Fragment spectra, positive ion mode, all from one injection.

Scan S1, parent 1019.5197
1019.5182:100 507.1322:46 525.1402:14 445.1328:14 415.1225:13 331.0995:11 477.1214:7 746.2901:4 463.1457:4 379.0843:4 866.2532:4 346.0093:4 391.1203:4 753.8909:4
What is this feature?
Ion formula probably C51H80NaO19+. This ion alone may not settle the call. Confidence 0.79. It comes off at 6.8 min.

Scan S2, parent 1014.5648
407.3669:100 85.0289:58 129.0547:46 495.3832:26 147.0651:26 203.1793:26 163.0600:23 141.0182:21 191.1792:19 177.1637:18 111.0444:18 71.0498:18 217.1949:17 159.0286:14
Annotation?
Low-mass fragments fit 163.0600 C6H11O5+, 159.0286 C6H7O5+, 147.0651 C6H11O4+, 141.0182 C6H5O4+, 129.0547 C6H9O3+, 111.0444 C6H7O2+, 85.0289 C4H5O2+. Often a marker: 163.0600 (hexose oxonium); isomers are possible. It comes off at 6.8 min.

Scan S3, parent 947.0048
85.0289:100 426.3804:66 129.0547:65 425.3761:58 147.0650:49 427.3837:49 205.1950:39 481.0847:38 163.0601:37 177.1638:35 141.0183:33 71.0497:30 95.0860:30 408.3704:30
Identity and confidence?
Low-mass fragments fit 163.0601 C6H11O5+, 147.0650 C6H11O4+, 141.0183 C6H5O4+, 129.0547 C6H9O3+, 95.0860 C7H11+, 85.0289 C4H5O2+. Often a marker: 163.0601 (hexose oxonium); isomers are possible. It comes off at 6.9 min.

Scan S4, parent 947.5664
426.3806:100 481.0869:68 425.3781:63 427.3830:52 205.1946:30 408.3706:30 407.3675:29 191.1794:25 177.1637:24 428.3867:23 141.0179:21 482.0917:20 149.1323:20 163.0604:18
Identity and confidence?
Ion formula probably C47H83N2O17+. This ion alone may not settle the call. Confidence 0.63. It comes off at 6.9 min.

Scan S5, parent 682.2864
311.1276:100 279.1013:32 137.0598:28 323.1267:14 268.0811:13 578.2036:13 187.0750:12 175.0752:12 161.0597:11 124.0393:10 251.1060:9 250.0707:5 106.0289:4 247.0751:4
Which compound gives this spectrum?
Low-mass fragments fit 137.0598 C8H9O2+, 124.0393 C6H6NO2+. It comes off at 7.0 min.

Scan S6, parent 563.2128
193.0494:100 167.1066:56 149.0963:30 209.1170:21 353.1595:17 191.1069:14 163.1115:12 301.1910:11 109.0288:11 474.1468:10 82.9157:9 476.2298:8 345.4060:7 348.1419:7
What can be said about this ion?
Peaks explained: 353.1595 C18H25O7+, 209.1170 C12H17O3+, 193.0494 C10H9O4+, 191.1069 C12H15O2+, 167.1066 C10H15O2+, 149.0963 C10H13O+. C28H35O12+; most likely C28H34O12 as [M+H]+. No structure assigned. Class: Saccharolipids. Confidence 0.75. It comes off at 7.1 min.

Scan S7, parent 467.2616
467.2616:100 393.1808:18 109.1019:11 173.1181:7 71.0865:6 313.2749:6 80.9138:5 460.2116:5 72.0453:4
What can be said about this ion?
Ion formula probably C23H40NaO8+. This ion alone may not settle the call. It comes off at 7.1 min.

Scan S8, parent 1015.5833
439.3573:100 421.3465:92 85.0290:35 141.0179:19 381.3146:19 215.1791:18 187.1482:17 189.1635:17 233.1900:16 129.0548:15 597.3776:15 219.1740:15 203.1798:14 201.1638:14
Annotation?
Fragments: 439.3573 C30H47O2+, 421.3465 C30H45O+, 381.3146 C27H41O+, 215.1791 C16H23+, 141.0179 C6H5O4+, 85.0290 C4H5O2+. C52H87O19+; most likely C52H86O19 as [M+H]+. No structure assigned. Class: Prenol lipids. Confidence 0.88. It comes off at 7.1 min.

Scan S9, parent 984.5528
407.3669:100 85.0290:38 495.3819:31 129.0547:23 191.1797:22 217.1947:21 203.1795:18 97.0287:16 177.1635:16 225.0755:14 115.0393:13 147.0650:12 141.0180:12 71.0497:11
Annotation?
Assigned ions: 495.3819 C33H51O3+, 407.3669 C30H47+, 217.1947 C16H25+, 191.1797 C14H23+, 129.0547 C6H9O3+, 85.0290 C4H5O2+. Ion formula probably C50H82NO18+. Confidence 0.59. It comes off at 7.1 min.
Chance of each structure for C50H78O18 [M+NH4]+: CC(=O)OC1COC(OC2C(O)C(C)OC(OC3C(OC4CCC5(C)C(CCC6(C)C5CC=C5C7CC(C)(C)CCC7(C(=O)O)CCC56C)C4(C)CO)OCC(O)C3O)C2O)C(O)C1OC(C)=O: 0.20; CC(=O)OC1COC(OC2C(O)C(C)OC(OC3C(OC4CCC5(C)C(CCC6(C)C5CC=C5C7CC(C)(C)CCC7(C(=O)O)CCC56C)C4(C)CO)OCC(O)C3O)C2O)C(OC(C)=O)C1O: 0.08; none of these: 0.72

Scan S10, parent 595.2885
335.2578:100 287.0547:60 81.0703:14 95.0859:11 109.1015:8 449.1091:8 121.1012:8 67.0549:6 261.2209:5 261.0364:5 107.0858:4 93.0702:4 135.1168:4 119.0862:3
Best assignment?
Low-mass fragments fit 121.1012 C9H13+, 109.1015 C8H13+, 95.0859 C7H11+, 81.0703 C6H9+. Ranked ion formulas (unconfirmed): C27H48O12P+ 0.38. It comes off at 7.2 min.

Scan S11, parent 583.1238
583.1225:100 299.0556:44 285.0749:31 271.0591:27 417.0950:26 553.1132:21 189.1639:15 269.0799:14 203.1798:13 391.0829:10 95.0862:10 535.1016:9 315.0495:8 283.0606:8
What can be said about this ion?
Neutral losses: CH2O to 553.1132. Fragment formulas: 299.0556 C16H11O6+, 285.0749 C16H13O5+. Ion formula probably C32H23O11+. Confidence 0.59. It comes off at 7.2 min.

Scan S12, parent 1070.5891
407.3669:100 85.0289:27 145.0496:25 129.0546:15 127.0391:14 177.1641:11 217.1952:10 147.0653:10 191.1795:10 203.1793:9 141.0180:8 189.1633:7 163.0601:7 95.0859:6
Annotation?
Assigned ions: 407.3669 C30H47+, 177.1641 C13H21+, 145.0496 C6H9O4+, 129.0546 C6H9O3+, 127.0391 C6H7O3+, 85.0289 C4H5O2+. C54H88NO20+; most likely C54H84O20 as [M+NH4]+. No structure assigned. Class: Prenol lipids. Confidence 0.79. It comes off at 7.3 min.

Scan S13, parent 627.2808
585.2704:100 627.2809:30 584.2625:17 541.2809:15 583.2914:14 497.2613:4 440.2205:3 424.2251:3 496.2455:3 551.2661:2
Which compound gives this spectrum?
Neutral losses: C2H2O to 585.2704, CO2 to 583.2914, C3H2O3 to 541.2809. Ranked ion formulas (unconfirmed): C35H39N4O7+ 0.11. It comes off at 8.1 min.

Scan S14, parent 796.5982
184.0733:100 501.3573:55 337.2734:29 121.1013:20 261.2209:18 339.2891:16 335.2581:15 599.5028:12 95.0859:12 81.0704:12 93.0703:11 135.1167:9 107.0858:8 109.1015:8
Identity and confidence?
Low-mass fragments fit 135.1167 C10H15+, 121.1013 C9H13+, 109.1015 C8H13+, 107.0858 C8H11+, 95.0859 C7H11+, 93.0703 C7H9+. It comes off at 8.3 min.

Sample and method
Source: Baptisia tinctoria
Mass spectrometer: Orbitrap Fusion
Sample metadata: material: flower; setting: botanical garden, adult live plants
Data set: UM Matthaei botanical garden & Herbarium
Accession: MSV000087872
